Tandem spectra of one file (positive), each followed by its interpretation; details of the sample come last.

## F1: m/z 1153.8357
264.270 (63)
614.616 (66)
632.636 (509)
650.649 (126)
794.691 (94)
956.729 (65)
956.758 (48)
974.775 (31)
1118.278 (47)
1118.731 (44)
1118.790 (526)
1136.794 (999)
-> Ion formula C60H117N2O18+; adduct and structure open. Retention time: 8.0 min.

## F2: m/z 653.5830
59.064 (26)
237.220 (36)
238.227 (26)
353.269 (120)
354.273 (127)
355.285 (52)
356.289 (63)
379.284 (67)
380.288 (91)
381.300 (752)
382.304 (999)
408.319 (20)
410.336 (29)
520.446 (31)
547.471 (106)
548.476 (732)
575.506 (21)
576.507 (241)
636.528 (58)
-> Best ion formula, uncertain: C39H77N2O5+. This ion alone may not settle the call. Retention time: 7.9 min.

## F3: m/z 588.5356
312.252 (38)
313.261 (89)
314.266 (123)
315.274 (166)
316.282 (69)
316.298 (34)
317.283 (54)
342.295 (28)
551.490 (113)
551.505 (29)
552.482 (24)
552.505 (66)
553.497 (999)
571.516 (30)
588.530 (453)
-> Best ion formula, uncertain: C38H70NO3+. Estimated probability 0.63. Retention time: 7.4 min.
Fragment ions: 317.283 C22H37O+ | 553.497 C38H65O2+ (H2O + NH3 lost) | 588.530 C38H70NO3+ precursor

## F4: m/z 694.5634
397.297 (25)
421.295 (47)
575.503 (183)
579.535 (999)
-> Reads as inorganic or metal-containing ion. Estimated probability 0.80. Retention time: 7.5 min.

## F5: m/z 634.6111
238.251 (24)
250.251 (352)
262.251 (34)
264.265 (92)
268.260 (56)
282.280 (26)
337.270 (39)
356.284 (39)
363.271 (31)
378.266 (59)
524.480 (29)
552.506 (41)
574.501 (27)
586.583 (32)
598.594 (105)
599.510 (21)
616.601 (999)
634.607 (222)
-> Losses from the precursor: H2O to 616.601, 2 H2O to 598.594. Retention time: 8.2 min.

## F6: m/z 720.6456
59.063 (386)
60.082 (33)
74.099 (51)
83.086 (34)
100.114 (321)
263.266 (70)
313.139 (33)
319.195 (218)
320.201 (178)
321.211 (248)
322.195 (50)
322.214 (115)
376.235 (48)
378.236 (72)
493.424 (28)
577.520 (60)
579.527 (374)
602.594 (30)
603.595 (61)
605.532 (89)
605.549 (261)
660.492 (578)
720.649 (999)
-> Small ions: 83.086 C6H11+, 60.082 C3H10N+. Retention time: 8.0 min.

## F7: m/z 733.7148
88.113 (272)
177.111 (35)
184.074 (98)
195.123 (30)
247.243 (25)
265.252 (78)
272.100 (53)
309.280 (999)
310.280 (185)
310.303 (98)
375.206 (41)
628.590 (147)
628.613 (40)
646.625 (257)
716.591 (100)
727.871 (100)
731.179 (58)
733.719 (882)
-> Formula candidates: C47H93N2O3+, score 0.09. Retention time: 8.1 min.

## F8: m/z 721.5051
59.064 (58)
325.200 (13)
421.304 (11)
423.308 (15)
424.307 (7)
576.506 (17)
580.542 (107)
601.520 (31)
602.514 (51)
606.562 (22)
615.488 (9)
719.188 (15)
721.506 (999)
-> Best ion formula, uncertain: C44H70N2O4P+. This ion alone may not settle the call. Retention time: 7.6 min.

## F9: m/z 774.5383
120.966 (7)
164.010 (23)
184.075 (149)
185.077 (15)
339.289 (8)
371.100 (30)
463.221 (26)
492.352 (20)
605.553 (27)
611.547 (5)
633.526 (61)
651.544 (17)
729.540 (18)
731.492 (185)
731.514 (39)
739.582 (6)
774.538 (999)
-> Best ion formula, uncertain: C43H78NNaO7P+. Likely class: Glycerophospholipids. Estimated probability 0.77. Retention time: 7.2 min.
Fragment ions: 463.221 C23H37NaO6P+ | 605.553 C39H73O4+ (C4H5NNaO3P lost) | 774.538 C43H78NNaO7P+ precursor

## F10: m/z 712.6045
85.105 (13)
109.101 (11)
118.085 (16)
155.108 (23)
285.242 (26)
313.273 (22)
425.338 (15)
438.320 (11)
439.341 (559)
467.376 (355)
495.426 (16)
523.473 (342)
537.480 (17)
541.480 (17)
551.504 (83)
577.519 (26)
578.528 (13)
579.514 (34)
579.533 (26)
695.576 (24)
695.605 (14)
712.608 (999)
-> Best ion formula, uncertain: C42H82NO7+. Retention time: 7.9 min.
Fragment ions: 155.108 C9H15O2+ | 285.242 C17H33O3+ | 313.273 C19H37O3+ | 439.341 C26H47O5+ | 467.376 C28H51O5+ | 523.473 C33H63O4+ (C9H19NO3 lost) | 551.504 C35H67O4+ (C7H15NO3 lost) | 577.519 C37H69O4+ (C5H13NO3 lost) | 579.514 C40H67O2+ (C2H15NO5 lost) | 579.533 C37H71O4+ (C5H11NO3 lost) | 712.608 C42H82NO7+ precursor

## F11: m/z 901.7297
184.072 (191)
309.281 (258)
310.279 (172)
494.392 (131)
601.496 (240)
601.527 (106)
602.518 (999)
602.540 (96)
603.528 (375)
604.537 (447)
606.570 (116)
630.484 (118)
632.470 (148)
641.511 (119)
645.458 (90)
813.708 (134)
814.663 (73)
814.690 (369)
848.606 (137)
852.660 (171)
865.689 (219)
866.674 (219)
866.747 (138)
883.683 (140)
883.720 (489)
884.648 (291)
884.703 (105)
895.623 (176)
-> Losses from the precursor: NH3 to 884.703, H2O to 883.720. Retention time: 7.6 min.

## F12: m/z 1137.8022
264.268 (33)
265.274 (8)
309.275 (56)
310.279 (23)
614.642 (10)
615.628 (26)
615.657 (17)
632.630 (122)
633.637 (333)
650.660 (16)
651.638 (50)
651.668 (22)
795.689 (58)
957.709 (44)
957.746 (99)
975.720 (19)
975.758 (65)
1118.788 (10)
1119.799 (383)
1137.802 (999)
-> Best ion formula, uncertain: C60H114NO18+. The selected precursor is its M+1 isotope peak. Retention time: 8.0 min.

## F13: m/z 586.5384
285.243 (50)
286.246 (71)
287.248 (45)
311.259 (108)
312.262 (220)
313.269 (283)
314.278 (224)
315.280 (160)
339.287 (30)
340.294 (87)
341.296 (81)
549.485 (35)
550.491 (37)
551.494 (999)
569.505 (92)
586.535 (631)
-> Formula candidates: C35H72NO5+, score 0.32. Retention time: 7.3 min.

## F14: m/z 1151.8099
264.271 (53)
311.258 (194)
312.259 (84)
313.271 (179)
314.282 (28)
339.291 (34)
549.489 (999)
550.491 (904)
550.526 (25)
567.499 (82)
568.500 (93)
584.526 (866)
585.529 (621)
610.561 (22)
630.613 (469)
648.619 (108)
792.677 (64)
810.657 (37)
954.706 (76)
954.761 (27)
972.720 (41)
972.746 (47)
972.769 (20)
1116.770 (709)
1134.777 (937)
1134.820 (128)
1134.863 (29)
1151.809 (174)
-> Ion formula C60H115N2O18+; adduct and structure open. This ion alone may not settle the call. Some main peaks are unassigned, so the spectrum may be mixed. Retention time: 7.5 min.

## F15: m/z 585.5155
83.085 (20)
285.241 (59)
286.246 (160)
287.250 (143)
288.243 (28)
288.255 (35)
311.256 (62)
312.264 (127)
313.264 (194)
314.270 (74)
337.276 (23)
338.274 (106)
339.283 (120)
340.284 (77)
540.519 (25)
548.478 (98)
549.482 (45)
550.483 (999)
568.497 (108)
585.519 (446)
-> Best ion formula, uncertain: C34H69N2O5+. This ion alone may not settle the call. Estimated probability 0.53. Retention time: 7.0 min.
Fragment ions: 285.241 C17H33O3+ | 287.250 C19H31N2+ | 313.264 C21H33N2+ | 340.284 C20H38NO3+ | 550.483 C34H64NO4+ (H2O + NH3 lost) | 568.497 C34H66NO5+ (NH3 lost) | 585.519 C34H69N2O5+ precursor

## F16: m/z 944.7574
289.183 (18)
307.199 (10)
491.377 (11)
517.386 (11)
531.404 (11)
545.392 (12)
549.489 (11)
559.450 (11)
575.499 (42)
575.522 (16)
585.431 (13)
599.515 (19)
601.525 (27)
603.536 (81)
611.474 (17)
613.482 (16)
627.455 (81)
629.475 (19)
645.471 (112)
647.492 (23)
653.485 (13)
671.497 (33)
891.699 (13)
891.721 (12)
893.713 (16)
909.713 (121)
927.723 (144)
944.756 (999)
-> Best ion formula, uncertain: C57H102NO9+. Retention time: 8.3 min.

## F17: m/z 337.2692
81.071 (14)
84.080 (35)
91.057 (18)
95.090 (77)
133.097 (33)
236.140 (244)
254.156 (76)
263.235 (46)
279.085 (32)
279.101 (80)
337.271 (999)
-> Small ions: 133.097 C5H13N2O2+, 81.071 C6H9+. Retention time: 7.0 min.

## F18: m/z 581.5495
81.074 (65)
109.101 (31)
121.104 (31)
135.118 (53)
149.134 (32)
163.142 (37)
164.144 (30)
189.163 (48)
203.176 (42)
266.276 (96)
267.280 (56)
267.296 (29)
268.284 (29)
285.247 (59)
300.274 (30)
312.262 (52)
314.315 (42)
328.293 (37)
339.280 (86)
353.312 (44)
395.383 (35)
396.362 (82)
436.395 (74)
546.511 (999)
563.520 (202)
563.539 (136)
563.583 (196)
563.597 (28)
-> Losses from the precursor: H2O to 563.539. Small ions: 135.118 C10H15+. Retention time: 8.0 min.

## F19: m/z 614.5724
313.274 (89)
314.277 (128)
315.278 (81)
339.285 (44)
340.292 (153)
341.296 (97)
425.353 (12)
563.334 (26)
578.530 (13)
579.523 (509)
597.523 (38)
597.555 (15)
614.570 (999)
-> Ion formula C37H76NO5+; adduct and structure open. Retention time: 7.8 min.

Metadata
Organism: Homo sapiens
Material: white adipose tissue
Method: positive ion mode
Treatment: vehicle control (untreated)
Project: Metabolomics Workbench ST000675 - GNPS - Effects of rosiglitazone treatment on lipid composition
